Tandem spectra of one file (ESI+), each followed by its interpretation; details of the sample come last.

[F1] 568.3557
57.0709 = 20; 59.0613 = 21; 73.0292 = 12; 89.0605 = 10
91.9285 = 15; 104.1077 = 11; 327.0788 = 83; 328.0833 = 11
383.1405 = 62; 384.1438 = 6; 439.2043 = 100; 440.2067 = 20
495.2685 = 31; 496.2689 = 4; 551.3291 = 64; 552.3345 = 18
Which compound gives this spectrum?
Ion C34H51NO4P+, likely [M+NH4]+ of C34H47O4P; structure open. Likely class: Organic phosphoric acids and derivatives. Estimated probability 0.89. Observed at 554 s.
Possible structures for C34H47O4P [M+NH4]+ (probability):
  bis(2,4-ditert-butylphenyl) phenyl phosphate, CC(C)(C)c1ccc(OP(=O)(Oc2ccccc2)Oc2ccc(C(C)(C)C)cc2C(C)(C)C)c(C(C)(C)C)c1, p=0.44
  CC(C)(C)c1ccc(OP(=O)(Oc2ccc(C(C)(C)C)cc2)Oc2ccc(C(C)(C)C)cc2C(C)(C)C)cc1 (in silico), p=0.04
  other, p=0.52
Peak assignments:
  57.0709 C4H9+
  327.0788 C18H16O4P+
  383.1405 C22H24O4P+
  439.2043 C26H32O4P+
  495.2685 C30H40O4P+
  551.3291 C34H48O4P+

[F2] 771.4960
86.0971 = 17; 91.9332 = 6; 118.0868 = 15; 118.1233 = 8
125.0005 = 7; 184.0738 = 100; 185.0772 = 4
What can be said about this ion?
Fragments with one fitting formula: 118.1233 C6H16NO+, 118.0868 C5H12NO2+, 86.0971 C5H12N+. Observed at 546 s.

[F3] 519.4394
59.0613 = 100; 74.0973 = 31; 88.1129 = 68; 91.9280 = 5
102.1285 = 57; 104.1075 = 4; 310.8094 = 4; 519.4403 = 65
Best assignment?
Ion formula C31H60NaO4+; adduct and structure open. Another ion of the same compound would help confirm this. Much of the strong signal is not assigned to this ion. Observed at 548 s.

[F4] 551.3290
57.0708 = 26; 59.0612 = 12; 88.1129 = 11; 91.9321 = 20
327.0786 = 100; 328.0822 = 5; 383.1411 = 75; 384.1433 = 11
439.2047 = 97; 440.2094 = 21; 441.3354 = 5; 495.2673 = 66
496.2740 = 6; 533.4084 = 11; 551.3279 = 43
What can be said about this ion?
Tentatively bis(2,4-ditert-butylphenyl) phenyl phosphate, CC(C)(C)c1ccc(OP(=O)(Oc2ccccc2)Oc2ccc(C(C)(C)C)cc2C(C)(C)C)c(C(C)(C)C)c1 (C34H47O4P, [M+H]+). Likely class: Organic phosphoric acids and derivatives. Estimated probability 0.68. Observed at 553 s.
Possible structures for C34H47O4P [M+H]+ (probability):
  bis(2,4-ditert-butylphenyl) phenyl phosphate, CC(C)(C)c1ccc(OP(=O)(Oc2ccccc2)Oc2ccc(C(C)(C)C)cc2C(C)(C)C)c(C(C)(C)C)c1, p=0.68
  other, p=0.32
Peak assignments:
  57.0708 C4H9+
  327.0786 C18H16O4P+
  383.1411 C22H24O4P+
  439.2047 C26H32O4P+
  495.2673 C30H40O4P+
  551.3279 C34H48O4P+ (precursor)

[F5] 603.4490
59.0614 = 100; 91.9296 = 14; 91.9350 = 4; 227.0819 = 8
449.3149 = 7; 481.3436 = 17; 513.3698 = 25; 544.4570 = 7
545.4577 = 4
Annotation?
Fragments with one fitting formula: 59.0614 C2H7N2+. Tentative formulas, best first: C32H64N2O6P+ (score 0.08, explains 68%). Observed at 560 s.

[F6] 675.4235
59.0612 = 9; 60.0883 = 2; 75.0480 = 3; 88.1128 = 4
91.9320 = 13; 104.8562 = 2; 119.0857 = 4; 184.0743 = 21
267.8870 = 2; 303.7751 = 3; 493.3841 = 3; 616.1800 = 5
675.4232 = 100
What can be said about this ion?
Fragments with one fitting formula: 88.1128 C5H14N+, 59.0612 C2H7N2+. Observed at 545 s.

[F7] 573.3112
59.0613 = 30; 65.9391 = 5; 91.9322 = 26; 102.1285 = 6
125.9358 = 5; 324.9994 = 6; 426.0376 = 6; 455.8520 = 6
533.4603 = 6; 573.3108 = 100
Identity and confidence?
Tentative composition C34H47NaO4P+. Another ion of the same compound would help confirm this. Observed at 554 s.

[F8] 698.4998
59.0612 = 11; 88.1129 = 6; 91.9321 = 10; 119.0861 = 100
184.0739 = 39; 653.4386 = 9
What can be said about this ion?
Fragments with one fitting formula: 119.0861 C9H11+, 88.1129 C5H14N+, 59.0612 C2H7N2+. Observed at 546 s.

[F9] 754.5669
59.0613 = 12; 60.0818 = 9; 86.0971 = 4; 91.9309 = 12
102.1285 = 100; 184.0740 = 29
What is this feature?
Fragments with one fitting formula: 102.1285 C6H16N+, 60.0818 C3H10N+, 59.0613 C2H7N2+. Observed at 554 s.

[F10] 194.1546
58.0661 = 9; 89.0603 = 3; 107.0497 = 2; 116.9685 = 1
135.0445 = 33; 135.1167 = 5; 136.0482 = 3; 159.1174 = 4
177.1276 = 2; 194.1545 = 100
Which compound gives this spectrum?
Ion C12H20NO+, likely [M+H]+ of C12H19NO; structure open. Observed at 541 s.

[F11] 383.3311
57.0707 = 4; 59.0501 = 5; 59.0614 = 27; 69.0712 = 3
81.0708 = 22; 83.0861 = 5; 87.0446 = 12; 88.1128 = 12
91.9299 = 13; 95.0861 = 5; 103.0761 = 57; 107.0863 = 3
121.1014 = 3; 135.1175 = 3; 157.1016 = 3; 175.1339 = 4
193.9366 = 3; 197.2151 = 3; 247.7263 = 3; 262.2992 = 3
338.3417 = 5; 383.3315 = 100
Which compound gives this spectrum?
Ion formula C27H43O+; adduct and structure open. A better scan would help confirm this. Observed at 548 s.

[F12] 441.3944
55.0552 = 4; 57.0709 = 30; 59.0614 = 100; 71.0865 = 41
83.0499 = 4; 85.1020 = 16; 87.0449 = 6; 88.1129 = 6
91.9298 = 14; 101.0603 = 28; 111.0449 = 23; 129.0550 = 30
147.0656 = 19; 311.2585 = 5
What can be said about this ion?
Ion C27H53O4+, likely [M+H]+ of C27H52O4; structure open. Estimated probability 0.89. Observed at 544 s.
Possible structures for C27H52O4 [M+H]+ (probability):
  CCCCCCCCCCCCCOC(=O)CCCCC(=O)OCCCCCCCC (in silico), p=0.14
  other, p=0.86
Peak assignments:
  55.0552 C4H7+
  57.0709 C4H9+
  71.0865 C5H11+
  83.0499 C5H7O+
  85.1020 C6H13+
  87.0449 C4H7O2+
  101.0603 C5H9O2+
  111.0449 C6H7O2+
  129.0550 C6H9O3+
  147.0656 C6H11O4+
  311.2585 C19H35O3+

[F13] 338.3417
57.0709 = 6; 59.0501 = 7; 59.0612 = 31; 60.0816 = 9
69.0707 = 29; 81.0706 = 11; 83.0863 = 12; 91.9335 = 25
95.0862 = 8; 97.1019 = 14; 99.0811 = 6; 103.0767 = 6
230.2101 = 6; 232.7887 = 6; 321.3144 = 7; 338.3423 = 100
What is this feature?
Ion C22H44NO+, likely [M+H]+ of C22H43NO; structure open. Estimated probability 0.77. Observed at 550 s.
Peak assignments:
  57.0709 C4H9+
  59.0501 C3H7O+
  60.0816 C3H10N+
  69.0707 C5H9+
  81.0706 C6H9+
  83.0863 C6H11+
  95.0862 C7H11+
  97.1019 C7H13+
  99.0811 C6H11O+
  338.3423 C22H44NO+ (precursor)

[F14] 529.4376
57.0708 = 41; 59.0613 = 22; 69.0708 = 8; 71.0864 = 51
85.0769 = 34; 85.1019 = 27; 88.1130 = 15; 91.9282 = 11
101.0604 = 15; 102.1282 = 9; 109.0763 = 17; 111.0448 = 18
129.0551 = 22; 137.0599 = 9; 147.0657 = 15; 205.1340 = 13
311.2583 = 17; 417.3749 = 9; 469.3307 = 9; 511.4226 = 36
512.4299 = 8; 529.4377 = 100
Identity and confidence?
Fragments with one fitting formula: 102.1282 C6H16N+, 88.1130 C5H14N+, 85.1019 C6H13+, 85.0769 C4H9N2+, 71.0864 C5H11+, 69.0708 C5H9+, 59.0613 C2H7N2+, 57.0708 C4H9+. Observed at 548 s.

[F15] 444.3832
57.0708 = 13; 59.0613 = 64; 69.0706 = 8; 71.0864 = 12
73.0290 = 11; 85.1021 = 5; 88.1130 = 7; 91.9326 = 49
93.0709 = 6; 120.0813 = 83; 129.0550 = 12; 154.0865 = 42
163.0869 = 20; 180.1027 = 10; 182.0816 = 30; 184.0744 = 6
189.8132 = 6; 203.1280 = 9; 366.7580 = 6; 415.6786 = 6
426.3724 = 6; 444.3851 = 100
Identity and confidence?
Tentative composition C29H50NO2+. Another ion of the same compound would help confirm this. Observed at 557 s.

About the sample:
Source: Homo sapiens
MS platform: Q-Exactive
Preparation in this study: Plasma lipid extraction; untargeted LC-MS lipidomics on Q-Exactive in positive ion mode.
Run details: method: positive mode LC-MS, Q-Exactive; clinical group: normal control; material: plasma
Study: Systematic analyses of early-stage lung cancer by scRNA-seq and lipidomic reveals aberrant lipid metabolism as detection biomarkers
